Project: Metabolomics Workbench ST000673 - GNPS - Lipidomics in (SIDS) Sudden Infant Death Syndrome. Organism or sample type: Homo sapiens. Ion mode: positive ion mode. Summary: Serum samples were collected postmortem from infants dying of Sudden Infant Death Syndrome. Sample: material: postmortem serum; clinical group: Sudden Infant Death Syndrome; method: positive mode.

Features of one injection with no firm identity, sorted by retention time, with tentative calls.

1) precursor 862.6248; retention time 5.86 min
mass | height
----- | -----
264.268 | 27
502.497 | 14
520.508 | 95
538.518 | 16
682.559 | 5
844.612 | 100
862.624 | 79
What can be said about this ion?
Tentatively the lipid Hex2Cer 34:1;O2 (C46H87NO13, [M+H]+).
Fragment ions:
264.268 C18H34N+
502.497 C34H64NO+
520.508 C34H66NO2+
538.518 C34H68NO3+
682.559 C40H76NO7+
844.612 C46H86NO12+ (loss of H2O)
862.624 C46H88NO13+ precursor

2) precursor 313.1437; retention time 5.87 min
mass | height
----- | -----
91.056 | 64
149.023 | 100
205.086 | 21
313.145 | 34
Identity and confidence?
Likely Benzyl butyl phthalate, CCCCOC(=O)c1ccccc1C(=O)OCc1ccccc1 or a close isomer (C19H20O4, [M+H]+). Likely class: Benzene and substituted derivatives.
Candidates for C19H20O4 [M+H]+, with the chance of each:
Benzyl butyl phthalate, CCCCOC(=O)c1ccccc1C(=O)OCc1ccccc1 45%
none of these 55%
Fragment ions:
149.023 C8H5O3+
205.086 C12H13O3+
313.145 C19H21O4+ precursor

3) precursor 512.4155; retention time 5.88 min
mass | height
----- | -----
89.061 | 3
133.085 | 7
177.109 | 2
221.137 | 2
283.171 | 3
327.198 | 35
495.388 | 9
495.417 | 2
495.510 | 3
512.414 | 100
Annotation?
Tentative composition C26H58NO8+. This spectrum alone may not be enough to confirm it.

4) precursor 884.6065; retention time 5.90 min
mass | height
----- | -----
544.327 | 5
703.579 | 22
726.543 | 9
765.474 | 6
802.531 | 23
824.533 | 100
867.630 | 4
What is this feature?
Ion formula C46H87NNaO13+; adduct and structure open. Another ion of the same compound would help confirm this.

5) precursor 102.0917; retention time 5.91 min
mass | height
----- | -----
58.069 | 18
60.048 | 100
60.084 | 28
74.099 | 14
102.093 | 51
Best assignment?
Tentative composition C5H12NO+.

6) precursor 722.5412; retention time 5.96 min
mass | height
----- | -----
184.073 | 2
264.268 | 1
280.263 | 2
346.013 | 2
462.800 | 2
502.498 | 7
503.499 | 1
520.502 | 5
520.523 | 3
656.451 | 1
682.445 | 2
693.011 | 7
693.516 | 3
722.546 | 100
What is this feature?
Tentative composition C40H78NNaO6P+. Another ion of the same compound would help confirm this.
Fragment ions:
280.263 C18H34NO+
693.516 C39H75NaO6P+ (loss of CH3N)
722.546 C40H78NNaO6P+ precursor

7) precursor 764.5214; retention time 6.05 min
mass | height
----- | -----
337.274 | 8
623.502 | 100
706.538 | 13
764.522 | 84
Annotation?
Ion formula C43H75NO8P+; adduct and structure open.

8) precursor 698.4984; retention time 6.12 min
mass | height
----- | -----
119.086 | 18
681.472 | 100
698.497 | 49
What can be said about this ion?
Tentative composition C42H68NO7+.
Candidates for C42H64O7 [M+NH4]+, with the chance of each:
CCCCCCCCCCCCCCCCCC(=O)OCC(O)C1OC(c2ccc(C)c(C)c2)OC2COC(c3ccc(C)c(C)c3)OC21 14%
none of these 86%
Fragment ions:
119.086 C9H11+
681.472 C42H65O7+ (loss of NH3)
698.497 C42H68NO7+ precursor

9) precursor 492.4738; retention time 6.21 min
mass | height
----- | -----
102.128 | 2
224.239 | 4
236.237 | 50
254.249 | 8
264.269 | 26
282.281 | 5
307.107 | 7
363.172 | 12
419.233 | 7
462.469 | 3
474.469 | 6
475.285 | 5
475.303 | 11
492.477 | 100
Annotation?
Tentatively the lipid Cer 32:1;O2 (C32H63NO3, [M+H-H2O]+).
Fragment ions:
102.128 C6H16N+
236.237 C16H30N+
254.249 C16H32NO+
264.269 C18H34N+
462.469 C31H60NO+ (loss of CH2O)
474.469 C32H60NO+ (loss of H2O)
492.477 C32H62NO2+ precursor

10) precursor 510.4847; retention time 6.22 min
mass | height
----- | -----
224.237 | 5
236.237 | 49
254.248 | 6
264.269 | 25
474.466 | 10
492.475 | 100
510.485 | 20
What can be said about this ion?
Tentatively the lipid Cer 32:1;O2 (C32H63NO3, [M+H]+).
Fragment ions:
224.237 C15H30N+
236.237 C16H30N+
254.248 C16H32NO+
264.269 C18H34N+
474.466 C32H60NO+ (loss of 2 H2O)
492.475 C32H62NO2+ (loss of H2O)
510.485 C32H64NO3+ precursor

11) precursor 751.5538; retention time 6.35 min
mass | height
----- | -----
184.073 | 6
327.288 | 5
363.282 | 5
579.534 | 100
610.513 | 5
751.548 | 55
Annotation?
Tentative composition C40H80O10P+.
Fragment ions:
327.288 C20H39O3+
579.534 C37H71O4+
751.548 C40H80O10P+ precursor

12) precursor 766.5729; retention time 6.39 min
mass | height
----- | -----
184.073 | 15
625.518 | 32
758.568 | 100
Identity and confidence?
Ion formula C44H81NO7P+; adduct and structure open. Much of the strong signal is not assigned to this ion.

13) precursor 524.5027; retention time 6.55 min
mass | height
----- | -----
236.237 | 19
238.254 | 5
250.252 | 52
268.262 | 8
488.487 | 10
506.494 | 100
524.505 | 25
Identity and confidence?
Tentatively the lipid Cer 33:1;O2 (C33H65NO3, [M+H]+).
Fragment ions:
236.237 C16H30N+
238.254 C16H32N+
250.252 C17H32N+
506.494 C33H64NO2+ (loss of H2O)
524.505 C33H66NO3+ precursor

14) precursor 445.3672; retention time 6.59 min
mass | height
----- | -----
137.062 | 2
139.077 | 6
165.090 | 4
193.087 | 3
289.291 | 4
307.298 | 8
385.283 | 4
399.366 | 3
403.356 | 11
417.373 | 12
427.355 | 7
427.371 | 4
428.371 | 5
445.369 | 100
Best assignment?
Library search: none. Tentative formulas, best first: C29H49O3+ (49% of fragment height). If C29H49O3+: main product ions: 427.355 C29H47O2+, 417.373 C28H49O2+, 403.356 C27H47O2+, 307.298 C21H39O+, 193.087 C11H13O3+. Mass differences fit H2O to 427.355, CO to 417.373, C2H2O to 403.356.

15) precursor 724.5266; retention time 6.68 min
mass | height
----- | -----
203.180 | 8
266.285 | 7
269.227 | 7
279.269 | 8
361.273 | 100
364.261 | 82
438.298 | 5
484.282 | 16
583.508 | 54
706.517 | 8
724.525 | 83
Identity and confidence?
Tentatively the lipid PE O-36:5 (C41H74NO7P, [M+H]+).
Fragment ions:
203.180 C15H23+
266.285 C18H36N+
269.227 C20H29+
279.269 C19H35O+
361.273 C23H37O3+
364.261 C18H39NO4P+
438.298 C21H45NO6P+
484.282 C25H43NO6P+
583.508 C39H67O3+
706.517 C41H73NO6P+ (loss of H2O)
724.525 C41H75NO7P+ precursor

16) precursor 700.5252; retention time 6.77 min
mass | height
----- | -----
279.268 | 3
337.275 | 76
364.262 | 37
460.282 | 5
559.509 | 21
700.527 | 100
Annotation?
Tentatively the lipid PE O-34:3 (C39H74NO7P, [M+H]+).
Fragment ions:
279.268 C19H35O+
337.275 C21H37O3+
460.282 C23H43NO6P+
559.509 C37H67O3+
700.527 C39H75NO7P+ precursor

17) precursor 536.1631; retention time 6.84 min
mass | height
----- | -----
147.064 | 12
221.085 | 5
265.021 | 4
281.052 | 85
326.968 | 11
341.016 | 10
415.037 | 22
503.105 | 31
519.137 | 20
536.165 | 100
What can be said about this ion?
Likely siloxane background ion.

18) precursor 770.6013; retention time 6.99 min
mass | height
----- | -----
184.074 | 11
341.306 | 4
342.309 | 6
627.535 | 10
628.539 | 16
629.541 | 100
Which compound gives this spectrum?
Tentatively the lipid PC O-36:4 (C44H82NO7P, [M+H]+). What was isolated is the M+2 isotope of that ion.

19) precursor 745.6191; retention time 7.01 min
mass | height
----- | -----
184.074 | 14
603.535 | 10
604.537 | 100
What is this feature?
Ion formula C42H86N2O6P+; adduct and structure open.

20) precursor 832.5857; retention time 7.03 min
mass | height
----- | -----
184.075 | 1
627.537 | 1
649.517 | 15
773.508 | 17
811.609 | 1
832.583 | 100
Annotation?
Likely formula C46H84NO8P ([M+Na]+, ion C46H84NNaO8P+). Likely class: Glycerophospholipids.
Fragment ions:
184.075 C12H10NO+
627.537 C41H71O4+
773.508 C43H75NaO8P+ (loss of C3H9N)
832.583 C46H84NNaO8P+ precursor

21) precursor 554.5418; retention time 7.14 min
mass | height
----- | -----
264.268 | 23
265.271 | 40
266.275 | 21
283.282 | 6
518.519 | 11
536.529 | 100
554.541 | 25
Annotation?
Tentative composition C35H70NO3+. What was isolated is the M+2 isotope of that ion.

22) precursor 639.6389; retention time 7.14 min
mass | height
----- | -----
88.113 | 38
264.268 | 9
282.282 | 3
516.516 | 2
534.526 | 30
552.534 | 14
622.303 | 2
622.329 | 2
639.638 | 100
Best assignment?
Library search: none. Tentative formulas, best first: C40H83N2O3+ (50% of fragment height). Small ions: 88.113 C5H14N+.

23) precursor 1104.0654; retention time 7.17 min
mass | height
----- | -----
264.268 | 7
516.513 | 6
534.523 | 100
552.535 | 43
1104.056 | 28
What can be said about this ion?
Tentative composition C70H139N2O6+. Much of the strong signal is not assigned to this ion.

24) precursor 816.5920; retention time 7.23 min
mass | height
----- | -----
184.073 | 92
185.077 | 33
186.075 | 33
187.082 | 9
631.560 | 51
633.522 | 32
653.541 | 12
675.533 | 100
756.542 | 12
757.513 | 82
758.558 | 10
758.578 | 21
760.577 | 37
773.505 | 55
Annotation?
Tentative composition C46H84NNaO7P+. Another ion of the same compound would help confirm this.
Fragment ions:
756.542 C44H78NaO6P+•
757.513 C43H75NaO7P+ (loss of C3H9N)
758.578 C44H82NNaO5P+ (loss of C2H2O2)

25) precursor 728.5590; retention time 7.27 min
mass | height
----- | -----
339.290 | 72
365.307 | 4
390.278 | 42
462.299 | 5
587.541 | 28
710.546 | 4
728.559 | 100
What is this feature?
Tentatively the lipid PE O-36:3 (C41H78NO7P, [M+H]+).
Fragment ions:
339.290 C21H39O3+
365.307 C23H41O3+
462.299 C23H45NO6P+
587.541 C39H71O3+
710.546 C41H77NO6P+ (loss of H2O)
728.559 C41H79NO7P+ precursor

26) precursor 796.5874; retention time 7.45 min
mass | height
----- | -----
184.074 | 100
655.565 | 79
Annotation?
Tentative composition C45H83NO8P+. Likely class: Glycerophospholipids.
Fragment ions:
184.074 C5H15NO4P+
655.565 C43H75O4+

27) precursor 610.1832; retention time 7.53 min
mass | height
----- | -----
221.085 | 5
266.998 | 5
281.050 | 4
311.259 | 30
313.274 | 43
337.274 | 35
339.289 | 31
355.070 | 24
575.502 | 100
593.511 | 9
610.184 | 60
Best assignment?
Likely siloxane background ion. This scan alone may not settle the call.

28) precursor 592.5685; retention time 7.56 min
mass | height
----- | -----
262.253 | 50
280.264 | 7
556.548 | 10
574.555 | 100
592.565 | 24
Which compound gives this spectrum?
Tentatively the lipid Cer 38:2;O2 (C38H73NO3, [M+H]+).
Fragment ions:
262.253 C18H32N+
280.264 C18H34NO+
556.548 C38H70NO+ (loss of 2 H2O)
574.555 C38H72NO2+ (loss of H2O)
592.565 C38H74NO3+ precursor

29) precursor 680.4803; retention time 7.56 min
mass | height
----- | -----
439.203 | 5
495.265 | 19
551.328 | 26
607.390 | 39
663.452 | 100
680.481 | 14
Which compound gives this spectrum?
Likely Tris(2,4-di-tert-butylphenyl)phosphate, CC(C)(C)c1ccc(OP(=O)(Oc2ccc(C(C)(C)C)cc2C(C)(C)C)Oc2ccc(C(C)(C)C)cc2C(C)(C)C)c(C(C)(C)C)c1 or a close isomer (C42H63O4P, [M+NH4]+). Likely class: Organic phosphoric acids and derivatives.
Candidates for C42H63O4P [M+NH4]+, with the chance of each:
Tris(2,4-di-tert-butylphenyl)phosphate, CC(C)(C)c1ccc(OP(=O)(Oc2ccc(C(C)(C)C)cc2C(C)(C)C)Oc2ccc(C(C)(C)C)cc2C(C)(C)C)c(C(C)(C)C)c1 49%
tris(3,5-ditert-butylphenyl) phosphate, CC(C)(C)c1cc(OP(=O)(Oc2cc(C(C)(C)C)cc(C(C)(C)C)c2)Oc2cc(C(C)(C)C)cc(C(C)(C)C)c2)cc(C(C)(C)C)c1 4%
none of these 47%
Fragment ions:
439.203 C26H32O4P+
495.265 C30H40O4P+
551.328 C34H48O4P+
607.390 C38H56O4P+ (loss of C4H11N)
663.452 C42H64O4P+ (loss of NH3)
680.481 C42H67NO4P+ precursor
